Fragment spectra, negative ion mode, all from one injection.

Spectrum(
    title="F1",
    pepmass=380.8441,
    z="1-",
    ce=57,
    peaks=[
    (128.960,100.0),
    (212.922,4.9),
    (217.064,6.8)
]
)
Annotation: Reads as inorganic or metal-containing ion. Observed at 6.8 min.

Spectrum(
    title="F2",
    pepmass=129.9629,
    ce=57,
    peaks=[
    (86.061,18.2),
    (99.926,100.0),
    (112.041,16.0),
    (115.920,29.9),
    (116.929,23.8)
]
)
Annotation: Reads as inorganic or metal-containing ion. The spectrum may be mixed. Observed at 6.9 min.

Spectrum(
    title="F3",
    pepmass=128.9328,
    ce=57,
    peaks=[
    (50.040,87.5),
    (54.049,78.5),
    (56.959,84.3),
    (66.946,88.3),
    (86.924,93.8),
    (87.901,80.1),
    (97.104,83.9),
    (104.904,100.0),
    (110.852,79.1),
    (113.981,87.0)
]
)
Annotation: Reads as inorganic or metal-containing ion. The spectrum may be mixed. Observed at 6.9 min.

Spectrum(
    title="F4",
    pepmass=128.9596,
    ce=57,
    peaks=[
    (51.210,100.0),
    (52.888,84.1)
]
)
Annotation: Reads as inorganic or metal-containing ion. A better scan would help confirm this. Observed at 6.9 min.

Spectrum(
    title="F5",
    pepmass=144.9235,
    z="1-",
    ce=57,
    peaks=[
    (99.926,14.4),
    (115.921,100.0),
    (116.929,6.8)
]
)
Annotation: Reads as inorganic or metal-containing ion. Observed at 6.9 min.

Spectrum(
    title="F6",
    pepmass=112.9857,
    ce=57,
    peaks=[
    (53.247,5.5),
    (68.996,100.0,"CF3- loss of CO2"),
    (69.690,6.4),
    (84.870,5.7)
]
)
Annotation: [M-H]- of C2HF3O2, probably Trifluoroacetic acid, O=C(O)C(F)(F)F. A better scan would help confirm this. Observed at 6.9 min.
Structure candidates for C2HF3O2 [M-H]-, most likely first: Trifluoroacetic acid, O=C(O)C(F)(F)F, p=76% | other, p=24%

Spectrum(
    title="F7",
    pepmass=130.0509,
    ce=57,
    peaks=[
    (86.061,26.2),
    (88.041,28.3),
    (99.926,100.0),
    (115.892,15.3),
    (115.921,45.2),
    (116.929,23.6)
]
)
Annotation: Ion formula probably C5H8NO3-. Much of the strong signal is not assigned to this ion. The spectrum may be mixed. Observed at 6.9 min.

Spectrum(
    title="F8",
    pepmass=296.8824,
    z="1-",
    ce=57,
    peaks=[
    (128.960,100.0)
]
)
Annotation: Reads as inorganic or metal-containing ion. Observed at 6.9 min.

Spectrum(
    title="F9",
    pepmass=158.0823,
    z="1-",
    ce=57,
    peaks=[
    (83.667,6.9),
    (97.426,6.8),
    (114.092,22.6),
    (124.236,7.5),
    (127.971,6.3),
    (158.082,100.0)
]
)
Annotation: Composition C7H12NO3-; not identified further. A better scan would help confirm this. Observed at 6.9 min.

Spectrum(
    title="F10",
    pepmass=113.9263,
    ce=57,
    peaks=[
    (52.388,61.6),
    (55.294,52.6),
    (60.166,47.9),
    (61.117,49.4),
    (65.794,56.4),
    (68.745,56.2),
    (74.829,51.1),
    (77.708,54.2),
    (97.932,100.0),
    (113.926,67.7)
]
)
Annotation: Reads as inorganic or metal-containing ion. A better scan would help confirm this. Observed at 6.9 min.

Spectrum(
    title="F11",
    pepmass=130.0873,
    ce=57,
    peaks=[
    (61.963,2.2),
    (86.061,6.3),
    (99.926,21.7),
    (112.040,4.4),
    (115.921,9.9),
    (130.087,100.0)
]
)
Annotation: Likely formula C6H13NO2 ([M-H]-, ion C6H12NO2-). Observed at 6.9 min.

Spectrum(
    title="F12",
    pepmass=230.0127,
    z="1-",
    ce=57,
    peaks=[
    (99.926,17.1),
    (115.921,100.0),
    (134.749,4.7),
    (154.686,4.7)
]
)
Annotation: Reads as inorganic or metal-containing ion. A better scan would help confirm this. Observed at 7.0 min.

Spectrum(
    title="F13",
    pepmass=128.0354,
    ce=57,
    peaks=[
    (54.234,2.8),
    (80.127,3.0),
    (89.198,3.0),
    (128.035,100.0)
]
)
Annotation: Composition C5H6NO3-; not identified further. A better scan would help confirm this. Observed at 7.0 min.

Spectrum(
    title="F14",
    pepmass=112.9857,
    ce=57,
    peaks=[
    (68.996,100.0,"CF3- loss of CO2"),
    (112.986,5.8,"precursor")
]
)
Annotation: Likely formula C2HF3O2 ([M-H]-, ion C2F3O2-). A better scan would help confirm this. Observed at 7.0 min.
Structure candidates for C2HF3O2 [M-H]-, most likely first: Trifluoroacetic acid, O=C(O)C(F)(F)F, p=47% | 2,2-difluoro-2-hydroxyacetyl fluoride, O=C(F)C(O)(F)F, p=6% | 3,3,4-trifluorodioxetane, FC1OOC1(F)F, p=3% | other, p=44%

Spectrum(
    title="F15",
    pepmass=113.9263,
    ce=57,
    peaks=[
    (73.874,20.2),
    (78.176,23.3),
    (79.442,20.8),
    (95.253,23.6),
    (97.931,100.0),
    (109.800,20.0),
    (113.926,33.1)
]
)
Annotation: Reads as inorganic or metal-containing ion. A better scan would help confirm this. Observed at 7.0 min.

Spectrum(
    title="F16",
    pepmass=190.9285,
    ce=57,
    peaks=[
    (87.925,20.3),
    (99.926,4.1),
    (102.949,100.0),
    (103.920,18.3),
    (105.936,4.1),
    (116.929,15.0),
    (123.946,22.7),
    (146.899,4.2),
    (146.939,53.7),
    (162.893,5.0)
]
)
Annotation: Reads as inorganic or metal-containing ion. Observed at 7.0 min.

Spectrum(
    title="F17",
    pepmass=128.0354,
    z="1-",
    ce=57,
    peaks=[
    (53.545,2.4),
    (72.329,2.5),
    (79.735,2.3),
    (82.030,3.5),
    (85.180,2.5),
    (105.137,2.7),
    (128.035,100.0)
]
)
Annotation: Composition C5H6NO3-; not identified further. A better scan would help confirm this. Observed at 7.0 min.

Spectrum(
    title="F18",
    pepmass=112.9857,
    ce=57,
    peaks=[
    (68.996,100.0,"CF3- loss of CO2"),
    (112.986,4.5,"precursor")
]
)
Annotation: [M-H]- of C2HF3O2, probably Trifluoroacetic acid, O=C(O)C(F)(F)F. Observed at 7.1 min.
Structure candidates for C2HF3O2 [M-H]-, most likely first: Trifluoroacetic acid, O=C(O)C(F)(F)F, p=82% | other, p=18%

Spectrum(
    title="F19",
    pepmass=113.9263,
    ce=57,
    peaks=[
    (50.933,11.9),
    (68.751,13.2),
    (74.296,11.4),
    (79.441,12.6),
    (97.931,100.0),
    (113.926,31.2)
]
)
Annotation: Reads as inorganic or metal-containing ion. A better scan would help confirm this. Observed at 7.1 min.

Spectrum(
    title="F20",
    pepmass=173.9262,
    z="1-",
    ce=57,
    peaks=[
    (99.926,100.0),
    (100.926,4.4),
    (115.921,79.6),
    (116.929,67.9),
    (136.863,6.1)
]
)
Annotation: Reads as inorganic or metal-containing ion. Observed at 7.1 min.

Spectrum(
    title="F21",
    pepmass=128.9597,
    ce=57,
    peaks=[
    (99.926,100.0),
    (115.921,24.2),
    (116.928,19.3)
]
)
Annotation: Reads as inorganic or metal-containing ion. Observed at 7.1 min.

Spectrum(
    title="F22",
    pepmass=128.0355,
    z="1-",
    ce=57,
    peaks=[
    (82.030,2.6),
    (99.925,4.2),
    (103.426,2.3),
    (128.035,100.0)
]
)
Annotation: Composition C5H6NO3-; not identified further. A better scan would help confirm this. Observed at 7.1 min.

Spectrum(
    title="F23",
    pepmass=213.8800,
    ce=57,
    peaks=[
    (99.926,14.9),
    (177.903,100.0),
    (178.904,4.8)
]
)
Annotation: Reads as inorganic or metal-containing ion. Observed at 7.1 min.

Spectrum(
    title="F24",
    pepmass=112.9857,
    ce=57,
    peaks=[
    (68.996,100.0,"CF3- loss of CO2"),
    (97.932,6.4)
]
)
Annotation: [M-H]- of C2HF3O2, probably Trifluoroacetic acid, O=C(O)C(F)(F)F. Observed at 7.1 min.
Structure candidates for C2HF3O2 [M-H]-, most likely first: Trifluoroacetic acid, O=C(O)C(F)(F)F, p=82% | other, p=18%

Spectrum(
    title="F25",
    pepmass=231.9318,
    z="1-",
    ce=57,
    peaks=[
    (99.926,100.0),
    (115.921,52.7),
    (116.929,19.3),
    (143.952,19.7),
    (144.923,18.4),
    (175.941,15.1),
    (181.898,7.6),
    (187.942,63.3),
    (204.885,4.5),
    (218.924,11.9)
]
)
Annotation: Reads as inorganic or metal-containing ion. Observed at 7.2 min.

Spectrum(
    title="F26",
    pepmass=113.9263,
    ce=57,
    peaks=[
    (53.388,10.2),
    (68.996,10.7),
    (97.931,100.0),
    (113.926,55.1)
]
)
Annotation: Reads as inorganic or metal-containing ion. A better scan would help confirm this. Observed at 7.2 min.

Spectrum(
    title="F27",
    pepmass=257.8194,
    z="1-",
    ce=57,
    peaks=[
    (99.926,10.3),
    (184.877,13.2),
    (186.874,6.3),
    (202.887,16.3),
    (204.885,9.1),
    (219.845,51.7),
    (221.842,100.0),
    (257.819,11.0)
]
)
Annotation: Reads as inorganic or metal-containing ion. Observed at 7.2 min.

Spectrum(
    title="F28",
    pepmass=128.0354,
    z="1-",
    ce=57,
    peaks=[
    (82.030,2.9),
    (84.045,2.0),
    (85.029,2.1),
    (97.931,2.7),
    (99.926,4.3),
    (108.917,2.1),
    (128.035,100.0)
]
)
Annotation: Composition C5H6NO3-; not identified further. Observed at 7.2 min.

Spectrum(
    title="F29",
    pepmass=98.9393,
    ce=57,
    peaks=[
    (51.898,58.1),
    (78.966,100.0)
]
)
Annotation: Reads as inorganic or metal-containing ion. A better scan would help confirm this. Observed at 7.2 min.

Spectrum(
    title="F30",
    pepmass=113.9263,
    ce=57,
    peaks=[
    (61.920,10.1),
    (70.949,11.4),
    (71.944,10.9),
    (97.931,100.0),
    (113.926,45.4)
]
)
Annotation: Reads as inorganic or metal-containing ion. Observed at 7.2 min.

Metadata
Source given for the study: Eggerthella lenta
Acquired on: Thermo Q Exactive HF hybrid Orbitrap
This injection: sample: R_c_TP3i_2; strain: c; time point: TP3; chromatography: HILIC; ACQUITY UPLC BEH Amide (150 x 2.1mm,1.7um); arg group: R; material: Bacterial culture supernatant
Project: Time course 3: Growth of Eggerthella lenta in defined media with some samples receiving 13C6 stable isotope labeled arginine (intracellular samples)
